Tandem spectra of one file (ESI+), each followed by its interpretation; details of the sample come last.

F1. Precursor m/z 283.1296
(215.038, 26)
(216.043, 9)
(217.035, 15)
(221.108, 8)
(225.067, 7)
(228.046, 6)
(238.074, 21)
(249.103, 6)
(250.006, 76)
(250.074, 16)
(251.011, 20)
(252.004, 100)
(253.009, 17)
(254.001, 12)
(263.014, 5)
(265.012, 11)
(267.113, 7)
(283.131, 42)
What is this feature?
Ion formula C16H20NaO3+; adduct and structure open. Another ion of the same compound would help confirm this. Some main peaks are unassigned, so the spectrum may be mixed. Retention time: 1060 s.

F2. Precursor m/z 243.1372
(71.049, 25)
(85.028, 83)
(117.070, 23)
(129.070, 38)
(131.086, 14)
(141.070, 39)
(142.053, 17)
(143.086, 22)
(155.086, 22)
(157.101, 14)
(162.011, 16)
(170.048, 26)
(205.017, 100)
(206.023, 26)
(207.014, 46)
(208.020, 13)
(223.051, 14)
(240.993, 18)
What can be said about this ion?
Assigned ions: 141.070 C11H9+, 129.070 C10H9+, 85.028 C4H5O2+. Ion formula probably C16H19O2+. Retention time: 1060 s.

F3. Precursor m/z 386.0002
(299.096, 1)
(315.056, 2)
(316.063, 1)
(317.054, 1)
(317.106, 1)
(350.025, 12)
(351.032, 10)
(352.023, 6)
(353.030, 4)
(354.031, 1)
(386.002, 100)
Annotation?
Mass differences fit HCl to 350.025. Fragment formulas: 350.025 C19H10Cl2N3+, 316.063 C19H11ClN3+. Ion formula probably C19H11Cl3N3+. Retention time: 1063 s.

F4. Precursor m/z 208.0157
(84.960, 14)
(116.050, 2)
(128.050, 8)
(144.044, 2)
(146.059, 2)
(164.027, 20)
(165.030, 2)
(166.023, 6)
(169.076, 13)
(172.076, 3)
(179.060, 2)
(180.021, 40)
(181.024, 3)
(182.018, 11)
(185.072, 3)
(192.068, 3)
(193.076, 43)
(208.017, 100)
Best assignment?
Mass differences fit CO to 180.021, CO2 to 164.027. Fragments: 180.021 C9H7ClNO+, 164.027 C9H7ClN+. Likely formula C10H6ClNO2 ([M+H]+, ion C10H7ClNO2+). Retention time: 1066 s.

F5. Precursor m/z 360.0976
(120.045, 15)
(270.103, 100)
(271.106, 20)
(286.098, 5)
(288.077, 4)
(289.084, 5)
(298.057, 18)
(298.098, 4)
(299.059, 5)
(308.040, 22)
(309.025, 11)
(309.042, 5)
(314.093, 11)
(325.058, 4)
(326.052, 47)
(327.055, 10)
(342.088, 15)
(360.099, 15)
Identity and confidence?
Mass differences fit H2O to 342.088, CH2O2 to 314.093. Fragments: 270.103 C18H12N3+, 120.045 C7H6NO+. Likely formula C20H13N3O4 ([M+H]+, ion C20H14N3O4+). Retention time: 1067 s.

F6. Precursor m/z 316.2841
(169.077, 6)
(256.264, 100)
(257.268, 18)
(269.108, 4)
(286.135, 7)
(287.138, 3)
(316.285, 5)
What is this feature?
Mass differences fit C2H4O2 to 256.264. Formula candidates: C18H38NO3+ (32% of fragment height). Retention time: 1070 s.

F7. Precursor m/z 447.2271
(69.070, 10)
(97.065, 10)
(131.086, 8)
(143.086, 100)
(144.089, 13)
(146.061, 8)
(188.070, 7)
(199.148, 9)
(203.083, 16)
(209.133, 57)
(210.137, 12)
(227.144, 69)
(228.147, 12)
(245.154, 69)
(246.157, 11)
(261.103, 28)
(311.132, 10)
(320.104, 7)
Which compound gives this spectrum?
Small ions: 143.086 C11H11+, 131.086 C10H11+, 69.070 C5H9+. Formula candidates: C27H31N2O4+ (100% of fragment height). Retention time: 1071 s.

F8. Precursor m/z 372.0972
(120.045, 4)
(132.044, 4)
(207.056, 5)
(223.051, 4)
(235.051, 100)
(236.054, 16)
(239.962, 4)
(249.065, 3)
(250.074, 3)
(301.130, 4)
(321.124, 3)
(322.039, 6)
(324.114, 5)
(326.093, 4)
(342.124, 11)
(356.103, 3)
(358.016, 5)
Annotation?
No confident match or formula. Retention time: 1071 s.

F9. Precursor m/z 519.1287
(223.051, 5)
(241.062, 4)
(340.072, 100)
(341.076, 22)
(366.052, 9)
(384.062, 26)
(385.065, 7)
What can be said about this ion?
Formula candidates: C16H27N2O17+ (97% of fragment height). Retention time: 1073 s.

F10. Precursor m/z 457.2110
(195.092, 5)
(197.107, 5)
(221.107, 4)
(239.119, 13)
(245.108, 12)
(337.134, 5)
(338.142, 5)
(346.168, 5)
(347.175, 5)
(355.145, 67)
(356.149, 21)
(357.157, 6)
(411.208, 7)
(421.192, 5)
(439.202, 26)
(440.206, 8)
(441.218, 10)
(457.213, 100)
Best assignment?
Mass differences fit H2O to 439.202, CH2O2 to 411.208. Assigned ions: 439.202 C28H27N2O3+, 355.145 C23H19N2O2+. Ion formula probably C28H29N2O4+. Retention time: 1084 s.

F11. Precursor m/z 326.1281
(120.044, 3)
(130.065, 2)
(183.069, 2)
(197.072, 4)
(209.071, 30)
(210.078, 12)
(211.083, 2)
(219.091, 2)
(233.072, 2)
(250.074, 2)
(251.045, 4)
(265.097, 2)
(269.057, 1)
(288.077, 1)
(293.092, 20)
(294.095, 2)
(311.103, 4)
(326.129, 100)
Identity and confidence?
Fragment formulas: 233.072 C15H9N2O+, 219.091 C15H11N2+, 209.071 C13H9N2O+, 197.072 C12H9N2O+, 130.065 C9H8N+, 120.044 C7H6NO+. Likely formula C21H15N3O ([M+H]+, ion C21H16N3O+). Retention time: 1084 s.
Possible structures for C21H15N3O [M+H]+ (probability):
31% 4-(1H-indol-3-ylmethyl)-6H-azepino[4,5-b]indol-5-one, O=c1c(Cc2c[nH]c3ccccc23)nccc2c1[nH]c1ccccc12
69% not listed

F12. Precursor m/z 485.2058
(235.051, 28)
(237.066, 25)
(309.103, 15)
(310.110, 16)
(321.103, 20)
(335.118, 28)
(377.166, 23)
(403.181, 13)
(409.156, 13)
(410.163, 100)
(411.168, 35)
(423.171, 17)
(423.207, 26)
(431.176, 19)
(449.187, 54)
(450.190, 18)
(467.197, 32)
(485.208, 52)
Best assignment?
Mass differences fit H2O to 467.197, 2 H2O to 449.187, 3 H2O to 431.176. Fragments: 467.197 C29H27N2O4+, 449.187 C29H25N2O3+, 335.118 C23H15N2O+. Likely formula C29H28N2O5 ([M+H]+, ion C29H29N2O5+). Retention time: 1085 s.

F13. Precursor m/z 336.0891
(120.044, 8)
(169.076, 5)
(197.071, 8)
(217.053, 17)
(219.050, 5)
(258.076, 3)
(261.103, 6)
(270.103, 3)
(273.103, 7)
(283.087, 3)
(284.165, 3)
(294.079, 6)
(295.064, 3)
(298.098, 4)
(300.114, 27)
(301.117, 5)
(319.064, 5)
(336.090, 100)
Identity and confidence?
Mass differences fit NH3 to 319.064, HCl to 300.114, C2H2O to 294.079. Peaks explained: 300.114 C19H14N3O+, 217.053 C12H10ClN2+, 197.071 C12H9N2O+, 120.044 C7H6NO+. Likely formula C19H14ClN3O ([M+H]+, ion C19H15ClN3O+). Retention time: 1085 s.

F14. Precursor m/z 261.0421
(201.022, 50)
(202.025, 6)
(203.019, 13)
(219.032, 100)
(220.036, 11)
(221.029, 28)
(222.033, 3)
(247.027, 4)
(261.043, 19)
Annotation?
Mass differences fit C2H2O to 219.032, C2H4O2 to 201.022. Fragments: 219.032 C11H8ClN2O+, 201.022 C11H6ClN2+. Ion formula probably C13H10ClN2O2+. Retention time: 1087 s.
Possible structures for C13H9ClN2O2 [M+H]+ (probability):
14% methyl 1-chloro-9H-pyrido[3,4-b]indole-3-carboxylate, COC(=O)c1cc2c([nH]c3ccccc32)c(Cl)n1
86% not listed

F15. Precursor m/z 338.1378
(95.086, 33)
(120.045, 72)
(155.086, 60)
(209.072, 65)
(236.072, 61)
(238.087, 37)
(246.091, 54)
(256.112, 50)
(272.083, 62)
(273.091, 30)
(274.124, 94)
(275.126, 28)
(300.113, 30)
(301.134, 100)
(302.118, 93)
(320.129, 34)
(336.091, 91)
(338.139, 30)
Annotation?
Mass differences fit H2O to 320.129, 2 H2O to 302.118, CH2O2 + H2O to 274.124. Fragment formulas: 302.118 C20H16NO2+, 274.124 C19H16NO+, 120.045 C7H6NO+. Ion formula probably C20H20NO4+. Retention time: 1093 s.

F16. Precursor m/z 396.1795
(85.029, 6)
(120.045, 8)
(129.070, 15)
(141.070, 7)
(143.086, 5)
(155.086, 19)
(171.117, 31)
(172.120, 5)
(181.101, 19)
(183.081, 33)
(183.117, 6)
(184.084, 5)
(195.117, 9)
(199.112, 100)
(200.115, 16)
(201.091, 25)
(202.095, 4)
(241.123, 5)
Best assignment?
Small ions: 171.117 C13H15+, 155.086 C12H11+, 141.070 C11H9+, 129.070 C10H9+, 85.029 C4H5O2+. Formula candidates: C15H30N3O7S+ (100% of fragment height). Retention time: 1094 s.

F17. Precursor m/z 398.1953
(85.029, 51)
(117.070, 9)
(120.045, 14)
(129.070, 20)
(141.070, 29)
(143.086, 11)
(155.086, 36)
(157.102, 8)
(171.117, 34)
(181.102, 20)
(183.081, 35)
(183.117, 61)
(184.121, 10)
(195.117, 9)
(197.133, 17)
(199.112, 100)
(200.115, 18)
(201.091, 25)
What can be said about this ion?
Assigned ions: 199.112 C14H15O+, 183.117 C14H15+, 85.029 C4H5O2+. Ion formula probably C23H28NO5+. Retention time: 1098 s.

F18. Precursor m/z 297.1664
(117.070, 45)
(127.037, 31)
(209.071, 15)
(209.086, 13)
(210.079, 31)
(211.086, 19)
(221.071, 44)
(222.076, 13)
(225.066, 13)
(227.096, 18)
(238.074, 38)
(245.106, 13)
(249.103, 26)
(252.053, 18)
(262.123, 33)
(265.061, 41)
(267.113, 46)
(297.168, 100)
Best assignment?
Ion formula C14H26NaO5+; adduct and structure open. Another ion of the same compound would help confirm this. Some main peaks are unassigned, so the spectrum may be mixed. Retention time: 1104 s.

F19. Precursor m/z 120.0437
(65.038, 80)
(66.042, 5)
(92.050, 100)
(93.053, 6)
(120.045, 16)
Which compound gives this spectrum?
Mass differences fit CO to 92.050. Fragment formulas: 92.050 C6H6N+, 65.038 C5H5+. [M+H-H2O]+ of C7H7NO2; probably 2-Aminobenzoic acid, Nc1ccccc1C(=O)O or a near isomer. Retention time: 1105 s.
Possible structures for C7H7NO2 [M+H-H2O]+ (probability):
47% 2-Aminobenzoic acid, Nc1ccccc1C(=O)O
53% not listed

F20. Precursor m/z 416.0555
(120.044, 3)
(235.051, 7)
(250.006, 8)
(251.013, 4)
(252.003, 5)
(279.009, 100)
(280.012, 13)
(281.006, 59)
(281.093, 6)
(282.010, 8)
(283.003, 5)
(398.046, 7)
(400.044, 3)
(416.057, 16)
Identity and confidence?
Formula candidates: C21H15NNaO5S+ (94% of fragment height). Retention time: 1106 s.

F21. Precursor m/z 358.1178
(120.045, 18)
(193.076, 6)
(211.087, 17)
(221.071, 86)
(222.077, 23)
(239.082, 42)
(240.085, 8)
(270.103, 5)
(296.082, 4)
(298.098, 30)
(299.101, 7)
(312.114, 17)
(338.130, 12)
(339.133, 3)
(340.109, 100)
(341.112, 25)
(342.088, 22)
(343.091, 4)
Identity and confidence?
Mass differences fit H2O to 340.109, CH2O2 to 312.114, C2H4O2 to 298.098. Assigned ions: 340.109 C21H14N3O2+, 239.082 C14H11N2O2+, 221.071 C14H9N2O+. Likely formula C21H15N3O3 ([M+H]+, ion C21H16N3O3+). Retention time: 1108 s.

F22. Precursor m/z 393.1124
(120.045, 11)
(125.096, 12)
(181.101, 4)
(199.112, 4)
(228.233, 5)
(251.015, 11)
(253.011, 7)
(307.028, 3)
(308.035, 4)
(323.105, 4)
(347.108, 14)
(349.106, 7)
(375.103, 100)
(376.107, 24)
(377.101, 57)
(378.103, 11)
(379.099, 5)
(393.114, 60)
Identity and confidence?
Mass differences fit H2O to 375.103, CH2O2 to 347.108. Retention time: 1113 s.

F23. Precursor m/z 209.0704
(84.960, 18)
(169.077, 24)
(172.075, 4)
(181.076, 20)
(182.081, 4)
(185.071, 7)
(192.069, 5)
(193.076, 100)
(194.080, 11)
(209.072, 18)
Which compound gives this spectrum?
Mass differences fit CO to 181.076. Ion formula C13H9N2O+; adduct and structure open. Retention time: 1114 s.

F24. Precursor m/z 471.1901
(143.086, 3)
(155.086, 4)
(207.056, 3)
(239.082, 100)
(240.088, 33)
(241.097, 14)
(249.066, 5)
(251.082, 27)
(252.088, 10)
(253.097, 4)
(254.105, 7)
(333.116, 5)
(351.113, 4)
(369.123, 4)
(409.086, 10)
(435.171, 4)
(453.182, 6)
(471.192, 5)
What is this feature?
Assigned ions: 251.082 C15H11N2O2+, 241.097 C14H13N2O2+, 239.082 C14H11N2O2+. Likely formula C28H26N2O5 ([M+H]+, ion C28H27N2O5+). Retention time: 1115 s.

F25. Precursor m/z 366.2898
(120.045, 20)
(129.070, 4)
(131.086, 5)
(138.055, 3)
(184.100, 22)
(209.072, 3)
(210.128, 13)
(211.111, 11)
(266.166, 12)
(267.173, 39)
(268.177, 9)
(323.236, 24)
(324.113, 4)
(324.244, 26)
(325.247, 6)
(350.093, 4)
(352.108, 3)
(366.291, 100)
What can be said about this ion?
Mass differences fit C3H6 to 324.244. Small ions: 131.086 C10H11+, 129.070 C10H9+. Formula candidates: C24H36N3+ (65% of fragment height). Retention time: 1116 s.

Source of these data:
Species: Pseudomonas aurantiaca
MS platform: maXis
Study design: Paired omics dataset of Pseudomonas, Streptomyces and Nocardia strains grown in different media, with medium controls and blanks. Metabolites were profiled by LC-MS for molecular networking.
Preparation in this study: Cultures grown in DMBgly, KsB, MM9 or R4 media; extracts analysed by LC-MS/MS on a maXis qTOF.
This injection: strain: PB-St2
Study: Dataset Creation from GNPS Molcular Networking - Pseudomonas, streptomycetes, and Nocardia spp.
Keywords: paired omics, Pseudomonas, Nocardia, Streptomycetes
Accession: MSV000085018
